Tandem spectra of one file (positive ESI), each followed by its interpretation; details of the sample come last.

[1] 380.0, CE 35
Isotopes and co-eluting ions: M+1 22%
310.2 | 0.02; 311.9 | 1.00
Likely inorganic or metal-containing ion. A better scan would help confirm this. (p = 0.78). RT 11.4 min.

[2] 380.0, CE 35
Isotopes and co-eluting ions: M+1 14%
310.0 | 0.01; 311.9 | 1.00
Likely inorganic or metal-containing ion. A better scan would help confirm this. (p = 0.78). RT 11.5 min.

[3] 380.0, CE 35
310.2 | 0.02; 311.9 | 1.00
Likely inorganic or metal-containing ion. A better scan would help confirm this. (p = 0.78). RT 11.6 min.

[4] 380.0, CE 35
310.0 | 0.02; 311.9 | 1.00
Likely inorganic or metal-containing ion. A better scan would help confirm this. (p = 0.78). RT 11.7 min.

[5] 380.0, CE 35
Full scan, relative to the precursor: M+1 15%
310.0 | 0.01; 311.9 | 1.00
Likely inorganic or metal-containing ion. A better scan would help confirm this. (p = 0.78). RT 11.9 min.

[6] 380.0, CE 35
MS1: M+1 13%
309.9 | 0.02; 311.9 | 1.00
Likely inorganic or metal-containing ion. A better scan would help confirm this. (p = 0.78). RT 11.9 min.

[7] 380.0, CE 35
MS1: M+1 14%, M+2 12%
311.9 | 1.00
Likely inorganic or metal-containing ion. A better scan would help confirm this. (p = 0.78). RT 12.0 min.

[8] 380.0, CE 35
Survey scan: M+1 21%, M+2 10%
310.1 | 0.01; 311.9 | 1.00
Likely inorganic or metal-containing ion. A better scan would help confirm this. (p = 0.78). RT 12.0 min.

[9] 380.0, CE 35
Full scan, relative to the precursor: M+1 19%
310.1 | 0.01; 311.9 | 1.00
Likely inorganic or metal-containing ion. A better scan would help confirm this. (p = 0.78). RT 12.1 min.

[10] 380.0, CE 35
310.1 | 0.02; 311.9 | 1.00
Likely inorganic or metal-containing ion. A better scan would help confirm this. (p = 0.78). RT 12.1 min.

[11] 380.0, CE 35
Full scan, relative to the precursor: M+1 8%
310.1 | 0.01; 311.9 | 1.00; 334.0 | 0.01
Likely inorganic or metal-containing ion. A better scan would help confirm this. (p = 0.78). RT 12.2 min.

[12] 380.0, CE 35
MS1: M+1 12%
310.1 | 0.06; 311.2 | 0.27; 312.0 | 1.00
Likely inorganic or metal-containing ion. A better scan would help confirm this. (p = 0.78). RT 12.3 min.

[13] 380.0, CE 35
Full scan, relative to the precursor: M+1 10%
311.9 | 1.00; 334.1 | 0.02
Likely inorganic or metal-containing ion. A better scan would help confirm this. (p = 0.78). RT 12.3 min.

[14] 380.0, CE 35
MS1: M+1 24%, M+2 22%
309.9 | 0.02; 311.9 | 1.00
Likely inorganic or metal-containing ion. A better scan would help confirm this. (p = 0.78). RT 12.5 min.

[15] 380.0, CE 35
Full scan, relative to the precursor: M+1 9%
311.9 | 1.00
Likely inorganic or metal-containing ion. A better scan would help confirm this. (p = 0.78). RT 12.6 min.

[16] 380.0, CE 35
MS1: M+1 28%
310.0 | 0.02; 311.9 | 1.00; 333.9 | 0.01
Likely inorganic or metal-containing ion. A better scan would help confirm this. (p = 0.78). RT 12.8 min.

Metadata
MS platform: LTQ-FT (Thermo Fisher Scientific)
Sample: blank injection
Study: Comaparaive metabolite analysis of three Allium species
